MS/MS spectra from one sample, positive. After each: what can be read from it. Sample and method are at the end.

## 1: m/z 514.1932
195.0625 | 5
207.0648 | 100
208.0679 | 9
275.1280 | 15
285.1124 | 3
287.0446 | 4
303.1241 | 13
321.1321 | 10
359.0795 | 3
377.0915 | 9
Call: [M+NH4]+ of C23H28O12; a weak lead is mycophenolic acid acyl glucuronide, COc1c(C)c2c(c(O)c1CC=C(C)CCC(=O)OC1OC(C(=O)O)C(O)C(O)C1O)C(=O)OC2 or something close to it. Class: Organooxygen compounds. Confidence 0.69. RT = 3.9 min.
Structure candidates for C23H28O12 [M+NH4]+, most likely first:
mycophenolic acid acyl glucuronide, COc1c(C)c2c(c(O)c1CC=C(C)CCC(=O)OC1OC(C(=O)O)C(O)C(O)C1O)C(=O)OC2 0.69
mycophenolic acid glucuronide, COc1c(C)c2c(c(OC3OC(C(=O)O)C(O)C(O)C3O)c1CC=C(C)CCC(=O)O)C(=O)OC2 0.14
not listed 0.17
Fragment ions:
321.1321 = C17H21O6+
275.1280 = C16H19O4+
207.0648 = C11H11O4+
195.0625 = C10H11O4+

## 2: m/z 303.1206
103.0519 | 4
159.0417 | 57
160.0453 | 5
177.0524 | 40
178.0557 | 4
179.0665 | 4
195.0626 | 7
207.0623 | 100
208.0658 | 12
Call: [M+H-H2O]+ of C17H20O6; best candidate, uncertain: mycophenolic acid, COc1c(C)c2c(c(O)c1CC=C(C)CCC(=O)O)C(=O)OC2. Class: Isocoumarans. Confidence 0.55. RT = 3.8 min.
Structure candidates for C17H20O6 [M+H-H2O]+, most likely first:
mycophenolic acid, COc1c(C)c2c(c(O)c1CC=C(C)CCC(=O)O)C(=O)OC2 0.55
COc1c(C)c2c(c(O)c1CC=C(C)CCC(=O)O)CC(=O)O2 0.03
not listed 0.42
Fragment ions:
207.0623 = C11H11O4+
195.0626 = C10H11O4+
177.0524 = C10H9O3+
159.0417 = C10H7O2+

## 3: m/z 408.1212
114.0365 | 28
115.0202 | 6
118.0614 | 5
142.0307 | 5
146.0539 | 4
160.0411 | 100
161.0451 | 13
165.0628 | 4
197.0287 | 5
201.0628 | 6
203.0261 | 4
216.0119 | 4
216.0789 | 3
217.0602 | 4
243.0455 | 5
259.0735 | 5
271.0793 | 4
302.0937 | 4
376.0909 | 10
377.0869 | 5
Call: Ion C18H22N3O6S+, likely [M+H]+ of C18H21N3O6S; structure open. A better scan would help confirm this. Confidence 0.71. RT = 4.0 min.
Fragment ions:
376.0909 = C17H18N3O5S+
271.0793 = C16H15O2S+
259.0735 = C10H15N2O4S+
243.0455 = C14H11O2S+
201.0628 = C11H9N2O2+
160.0411 = C6H10NO2S+
142.0307 = C6H8NOS+
118.0614 = C3H8N3O2+
115.0202 = C5H7OS+
114.0365 = C5H8NS+

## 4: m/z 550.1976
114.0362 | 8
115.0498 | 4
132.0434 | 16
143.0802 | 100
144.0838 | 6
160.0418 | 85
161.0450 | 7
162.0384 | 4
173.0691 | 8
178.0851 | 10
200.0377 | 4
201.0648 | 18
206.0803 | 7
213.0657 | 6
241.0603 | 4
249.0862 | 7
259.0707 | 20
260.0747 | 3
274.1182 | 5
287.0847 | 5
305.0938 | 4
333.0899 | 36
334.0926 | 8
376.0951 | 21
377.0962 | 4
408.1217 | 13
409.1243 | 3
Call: [M+H]+ of C24H31N5O8S; a weak lead is CCN1CCN(C(=O)NC(C(=O)NC(C(=O)OC)C2NC(C(=O)O)C(C)(C)S2)c2ccccc2)C(=O)C1=O or something close to it. Class: Carboxylic acids and derivatives. Confidence 0.64. RT = 4.2 min.
Structure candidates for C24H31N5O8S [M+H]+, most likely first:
CCN1CCN(C(=O)NC(C(=O)NC(C(=O)OC)C2NC(C(=O)O)C(C)(C)S2)c2ccccc2)C(=O)C1=O 0.64
not listed 0.36
Fragment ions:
206.0803 = C11H12NO3+
178.0851 = C10H12NO2+
173.0691 = C10H9N2O+
160.0418 = C6H10NO2S+
143.0802 = C6H11N2O2+
132.0434 = C8H6NO+
115.0498 = C4H7N2O2+
114.0362 = C5H8NS+

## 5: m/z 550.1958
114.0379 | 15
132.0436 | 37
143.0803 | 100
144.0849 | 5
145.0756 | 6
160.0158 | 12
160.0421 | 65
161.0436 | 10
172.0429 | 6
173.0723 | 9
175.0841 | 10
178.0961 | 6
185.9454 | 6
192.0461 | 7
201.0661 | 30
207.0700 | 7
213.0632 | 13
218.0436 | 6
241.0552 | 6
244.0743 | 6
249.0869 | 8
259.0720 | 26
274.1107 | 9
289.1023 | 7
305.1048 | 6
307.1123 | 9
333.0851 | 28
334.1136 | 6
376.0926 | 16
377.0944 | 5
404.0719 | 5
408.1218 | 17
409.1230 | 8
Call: [M+H]+ of C24H31N5O8S; a weak lead is CCN1CCN(C(=O)NC(C(=O)NC(C(=O)OC)C2NC(C(=O)O)C(C)(C)S2)c2ccccc2)C(=O)C1=O or something close to it. Class: Carboxylic acids and derivatives. Confidence 0.60. RT = 4.2 min.
Structure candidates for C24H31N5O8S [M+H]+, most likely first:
CCN1CCN(C(=O)NC(C(=O)NC(C(=O)OC)C2NC(C(=O)O)C(C)(C)S2)c2ccccc2)C(=O)C1=O 0.60
not listed 0.40
Fragment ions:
404.0719 = C21H14N3O4S+
192.0461 = C10H10NOS+
178.0961 = C9H12N3O+
173.0723 = C7H13N2OS+
160.0421 = C6H10NO2S+
145.0756 = C9H9N2+
143.0803 = C6H11N2O2+
132.0436 = C8H6NO+
114.0379 = C5H8NS+

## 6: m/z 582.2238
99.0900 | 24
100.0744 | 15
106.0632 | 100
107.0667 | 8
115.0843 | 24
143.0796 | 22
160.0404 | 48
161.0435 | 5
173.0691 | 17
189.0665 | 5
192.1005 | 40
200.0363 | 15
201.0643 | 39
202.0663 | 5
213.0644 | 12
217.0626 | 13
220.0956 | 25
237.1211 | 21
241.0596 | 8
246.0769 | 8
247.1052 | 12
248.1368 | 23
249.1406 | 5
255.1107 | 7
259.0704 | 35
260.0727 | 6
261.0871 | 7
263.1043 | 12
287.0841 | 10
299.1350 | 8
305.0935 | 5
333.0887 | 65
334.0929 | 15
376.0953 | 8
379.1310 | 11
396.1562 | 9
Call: Ion C25H36N5O9S+, likely [M+H]+ of C25H35N5O9S; structure open. Confidence 0.75. RT = 3.7 min.
Structure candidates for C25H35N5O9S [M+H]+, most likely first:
CCOC(=O)C(NC(=O)C(NC(=O)NCCN(CC)C(=O)C(=O)O)c1ccccc1)C1NC(C(=O)O)C(C)(C)S1 (in silico) 0.15
not listed 0.85
Fragment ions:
248.1368 = C13H18N3O2+
247.1052 = C13H15N2O3+
237.1211 = C12H17N2O3+
220.0956 = C12H14NO3+
200.0363 = C8H10NO3S+
192.1005 = C11H14NO2+
173.0691 = C10H9N2O+
143.0796 = C6H11N2O2+
106.0632 = C7H8N+
100.0744 = C5H10NO+
99.0900 = C5H11N2+

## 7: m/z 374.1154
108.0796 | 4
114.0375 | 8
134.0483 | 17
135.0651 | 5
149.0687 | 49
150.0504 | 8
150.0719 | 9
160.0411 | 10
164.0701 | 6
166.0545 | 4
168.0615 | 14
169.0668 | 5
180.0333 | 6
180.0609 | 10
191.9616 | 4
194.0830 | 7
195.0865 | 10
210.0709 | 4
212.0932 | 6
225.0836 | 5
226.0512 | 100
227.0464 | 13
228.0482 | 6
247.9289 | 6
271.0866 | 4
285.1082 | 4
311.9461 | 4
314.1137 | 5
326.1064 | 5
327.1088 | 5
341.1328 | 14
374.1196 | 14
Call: Likely COC(=O)c1cnc(CSc2nc3ccc(OC)cc3[nH]2)c(C)c1OC (C18H19N3O4S, [M+H]+). Class: Benzimidazoles. Confidence 0.72. RT = 4.1 min.
Structure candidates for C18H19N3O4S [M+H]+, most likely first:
COC(=O)c1cnc(CSc2nc3ccc(OC)cc3[nH]2)c(C)c1OC 0.72
not listed 0.28
Fragment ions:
226.0512 = C10H12NO3S+
225.0836 = C10H13N2O4+
164.0701 = C9H10NO2+
160.0411 = C6H10NO2S+
150.0504 = C3H8N3O4+
149.0687 = C8H9N2O+
135.0651 = C5H11O4+
114.0375 = C5H8NS+

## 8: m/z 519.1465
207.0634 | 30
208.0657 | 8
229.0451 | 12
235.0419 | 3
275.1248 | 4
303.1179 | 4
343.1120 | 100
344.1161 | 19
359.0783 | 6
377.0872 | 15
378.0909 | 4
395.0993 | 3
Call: [M+Na]+ of C23H28O12; probably mycophenolic acid acyl glucuronide, COc1c(C)c2c(c(O)c1CC=C(C)CCC(=O)OC1OC(C(=O)O)C(O)C(O)C1O)C(=O)OC2 or a near isomer. Class: Organooxygen compounds. Confidence 0.73. RT = 3.9 min.
Structure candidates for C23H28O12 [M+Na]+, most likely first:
mycophenolic acid acyl glucuronide, COc1c(C)c2c(c(O)c1CC=C(C)CCC(=O)OC1OC(C(=O)O)C(O)C(O)C1O)C(=O)OC2 0.73
mycophenolic acid glucuronide, COc1c(C)c2c(c(OC3OC(C(=O)O)C(O)C(O)C3O)c1CC=C(C)CCC(=O)O)C(=O)OC2 0.11
not listed 0.16
Fragment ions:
377.0872 = C18H17O9+
343.1120 = C17H20NaO6+
229.0451 = C11H10NaO4+

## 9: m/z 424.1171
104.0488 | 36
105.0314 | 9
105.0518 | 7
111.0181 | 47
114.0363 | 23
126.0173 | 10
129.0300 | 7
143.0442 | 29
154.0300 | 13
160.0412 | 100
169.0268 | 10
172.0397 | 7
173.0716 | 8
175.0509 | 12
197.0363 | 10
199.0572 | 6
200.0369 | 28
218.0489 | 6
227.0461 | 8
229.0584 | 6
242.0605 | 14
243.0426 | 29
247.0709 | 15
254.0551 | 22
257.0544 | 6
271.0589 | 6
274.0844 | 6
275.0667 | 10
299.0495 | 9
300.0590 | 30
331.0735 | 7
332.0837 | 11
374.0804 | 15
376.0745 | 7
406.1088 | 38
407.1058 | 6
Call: Ion C18H22N3O7S+, likely [M+H]+ of C18H21N3O7S; structure open. Confidence 0.87. RT = 4.1 min.
Fragment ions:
406.1088 = C18H20N3O6S+
374.0804 = C17H16N3O5S+
332.0837 = C15H14N3O6+
331.0735 = C16H15N2O4S+
300.0590 = C14H10N3O5+
274.0844 = C10H16N3O4S+
229.0584 = C12H9N2O3+
200.0369 = C8H10NO3S+
160.0412 = C6H10NO2S+
154.0300 = C7H8NOS+
143.0442 = C5H7N2O3+
129.0300 = C4H5N2O3+
126.0173 = C5H4NO3+
114.0363 = C5H8NS+
111.0181 = C4H3N2O2+
104.0488 = C7H6N+

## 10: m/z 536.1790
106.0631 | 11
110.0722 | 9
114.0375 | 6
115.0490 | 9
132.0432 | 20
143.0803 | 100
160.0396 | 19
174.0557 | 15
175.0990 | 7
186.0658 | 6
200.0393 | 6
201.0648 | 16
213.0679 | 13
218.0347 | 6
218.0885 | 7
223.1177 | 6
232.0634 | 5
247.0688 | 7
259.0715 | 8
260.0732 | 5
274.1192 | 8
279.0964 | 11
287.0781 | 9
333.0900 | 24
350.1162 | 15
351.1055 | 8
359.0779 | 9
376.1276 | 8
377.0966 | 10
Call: [M+H]+ of C23H29N5O8S; probably CCN1CCN(C(=O)NC(C(=O)NC(C(=O)O)C2NC(C(=O)O)C(C)(C)S2)c2ccccc2)C(=O)C1=O or a near isomer. Confidence 0.73. RT = 3.7 min.
Structure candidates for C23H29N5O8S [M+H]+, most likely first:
CCN1CCN(C(=O)NC(C(=O)NC(C(=O)O)C2NC(C(=O)O)C(C)(C)S2)c2ccccc2)C(=O)C1=O 0.73
not listed 0.27
Fragment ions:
175.0990 = C6H15N4S+
160.0396 = C9H6NO2+
143.0803 = C6H11N2O2+
132.0432 = C8H6NO+
115.0490 = C4H7N2O2+
114.0375 = C5H8NS+
106.0631 = C7H8N+

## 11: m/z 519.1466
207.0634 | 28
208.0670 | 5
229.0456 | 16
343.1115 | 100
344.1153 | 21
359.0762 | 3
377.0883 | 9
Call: [M+Na]+ of C23H28O12; probably mycophenolic acid acyl glucuronide, COc1c(C)c2c(c(O)c1CC=C(C)CCC(=O)OC1OC(C(=O)O)C(O)C(O)C1O)C(=O)OC2 or a near isomer. Class: Organooxygen compounds. Confidence 0.73. RT = 3.9 min.
Structure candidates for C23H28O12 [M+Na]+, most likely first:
mycophenolic acid acyl glucuronide, COc1c(C)c2c(c(O)c1CC=C(C)CCC(=O)OC1OC(C(=O)O)C(O)C(O)C1O)C(=O)OC2 0.73
mycophenolic acid glucuronide, COc1c(C)c2c(c(OC3OC(C(=O)O)C(O)C(O)C3O)c1CC=C(C)CCC(=O)O)C(=O)OC2 0.11
not listed 0.16
Fragment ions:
377.0883 = C18H17O9+
343.1115 = C17H20NaO6+

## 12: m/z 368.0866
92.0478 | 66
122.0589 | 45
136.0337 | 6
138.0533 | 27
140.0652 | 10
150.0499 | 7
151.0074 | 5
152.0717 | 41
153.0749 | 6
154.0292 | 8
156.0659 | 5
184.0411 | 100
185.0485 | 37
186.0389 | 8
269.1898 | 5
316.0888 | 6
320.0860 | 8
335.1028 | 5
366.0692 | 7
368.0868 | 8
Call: [M+H]+ of C16H15F2N3O3S; best candidate, uncertain: Pantoprazole sulfide, COc1ccnc(CSc2nc3ccc(OC(F)F)cc3[nH]2)c1OC. Class: Benzimidazoles. Confidence 0.69. RT = 4.0 min.
Structure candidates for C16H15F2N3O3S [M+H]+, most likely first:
Pantoprazole sulfide, COc1ccnc(CSc2nc3ccc(OC(F)F)cc3[nH]2)c1OC 0.69
not listed 0.31
Fragment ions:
368.0868 = precursor
185.0485 = C11H6FN2+
138.0533 = C7H8NO2+
136.0337 = C3H7FN3S+
92.0478 = C6H6N+

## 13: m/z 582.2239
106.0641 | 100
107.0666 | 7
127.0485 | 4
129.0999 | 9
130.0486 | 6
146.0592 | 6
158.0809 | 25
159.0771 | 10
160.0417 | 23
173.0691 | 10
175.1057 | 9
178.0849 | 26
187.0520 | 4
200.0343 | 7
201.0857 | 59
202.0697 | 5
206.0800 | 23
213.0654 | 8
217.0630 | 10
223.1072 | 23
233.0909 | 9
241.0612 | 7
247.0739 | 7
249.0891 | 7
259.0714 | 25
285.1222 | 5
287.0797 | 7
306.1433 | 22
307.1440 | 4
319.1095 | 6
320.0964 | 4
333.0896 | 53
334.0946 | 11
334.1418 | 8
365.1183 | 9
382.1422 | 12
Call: Ion formula probably C25H36N5O9S+. Confidence 0.69. RT = 4.2 min.
Fragment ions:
233.0909 = C12H13N2O3+
206.0800 = C11H12NO3+
201.0857 = C8H13N2O4+
178.0849 = C10H12NO2+
175.1057 = C7H15N2O3+
173.0691 = C10H9N2O+
160.0417 = C6H10NO2S+
159.0771 = C6H11N2O3+
158.0809 = C7H12NO3+
146.0592 = C9H8NO+
130.0486 = C5H8NO3+
127.0485 = C5H7N2O2+
106.0641 = C7H8N+

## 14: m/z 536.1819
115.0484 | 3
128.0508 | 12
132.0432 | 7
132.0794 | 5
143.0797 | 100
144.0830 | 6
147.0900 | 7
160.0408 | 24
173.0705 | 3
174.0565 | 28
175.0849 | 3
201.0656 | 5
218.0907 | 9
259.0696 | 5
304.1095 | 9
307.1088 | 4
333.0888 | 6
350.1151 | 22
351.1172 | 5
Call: [M+H]+ of C23H29N5O8S; a weak lead is CCN1CCN(C(=O)NC(C(=O)NC(C(=O)O)C2NC(C(=O)O)C(C)(C)S2)c2ccccc2)C(=O)C1=O or something close to it. Class: Carboxylic acids and derivatives. Confidence 0.69. RT = 3.7 min.
Structure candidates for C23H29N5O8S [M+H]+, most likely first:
CCN1CCN(C(=O)NC(C(=O)NC(C(=O)O)C2NC(C(=O)O)C(C)(C)S2)c2ccccc2)C(=O)C1=O 0.69
not listed 0.31
Fragment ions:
218.0907 = C11H12N3O2+
174.0565 = C7H12NO2S+
160.0408 = C6H10NO2S+
147.0900 = C9H11N2+
143.0797 = C6H11N2O2+
132.0794 = C9H10N+
132.0432 = C8H6NO+
128.0508 = C6H10NS+

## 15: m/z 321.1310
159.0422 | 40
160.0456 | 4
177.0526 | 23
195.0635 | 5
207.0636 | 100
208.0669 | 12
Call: [M+H]+ of C17H20O6; probably mycophenolic acid, COc1c(C)c2c(c(O)c1CC=C(C)CCC(=O)O)C(=O)OC2 or a near isomer. Class: Isocoumarans. Confidence 0.87. RT = 3.8 min.
Structure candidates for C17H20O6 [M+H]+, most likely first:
mycophenolic acid, COc1c(C)c2c(c(O)c1CC=C(C)CCC(=O)O)C(=O)OC2 0.41
not listed 0.59
Fragment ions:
207.0636 = C11H11O4+
195.0635 = C10H11O4+
177.0526 = C10H9O3+
159.0422 = C10H7O2+

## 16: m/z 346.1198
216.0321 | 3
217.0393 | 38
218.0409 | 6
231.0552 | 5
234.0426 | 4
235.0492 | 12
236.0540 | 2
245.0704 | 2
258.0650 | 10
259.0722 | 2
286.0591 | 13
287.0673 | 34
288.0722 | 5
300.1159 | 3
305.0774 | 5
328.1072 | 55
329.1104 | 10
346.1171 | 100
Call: Likely 3-oxociprofloxacin, O=C1CN(c2cc3c(cc2F)c(=O)c(C(=O)O)cn3C2CC2)CCN1 (C17H16FN3O4, [M+H]+). Class: Quinolines and derivatives. Confidence 0.71. RT = 3.7 min.
Structure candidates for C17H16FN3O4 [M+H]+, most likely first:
3-oxociprofloxacin, O=C1CN(c2cc3c(cc2F)c(=O)c(C(=O)O)cn3C2CC2)CCN1 0.71
not listed 0.29
Fragment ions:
346.1171 = precursor
328.1072 = C17H15FN3O3+
300.1159 = C16H15FN3O2+
287.0673 = C16H12FO4+
286.0591 = C14H9FN3O3+

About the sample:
Organism or sample type: Homo sapiens
Acquired on: maXis
Study design: Plasma from patients with Staphylococcus aureus infection was profiled by untargeted LC-MS/MS to find infection biomarkers.
Material: plasma
Study: S aureus infection biomarkers
Tags: GNPS, Metabolomics, plasma, human
Repository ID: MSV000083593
